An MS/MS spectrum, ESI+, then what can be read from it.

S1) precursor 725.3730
strong (>30%): 725.3733 [precursor] 723.3940
medium (5-30%): 665.3524 [C35H53O12+ loss of H5NaO2] 605.3311 [C33H49O10+] 663.3774 425.2663 [C25H38NaO4+] 485.2846 [C27H42NaO6+] 545.3060 [C29H46NaO8+]
weak (<5%): 283.2407 [C21H31+] 666.3524 365.2411 543.3370 [C25H51O12+] 185.1324 [C14H17+] 603.3527 [C34H51O9+] 157.1022 606.3266 159.1181 119.0843 [C9H11+]
Annotation: Tentative composition C35H58NaO14+. This scan alone may not settle the call. Retention time: 6.6 min.

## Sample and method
Source: Homo sapiens
Mass spectrometer: maXis
Study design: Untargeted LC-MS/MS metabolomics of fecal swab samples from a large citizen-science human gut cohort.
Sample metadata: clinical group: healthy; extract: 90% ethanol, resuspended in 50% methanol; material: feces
Data set: AmericanGut3K dataset
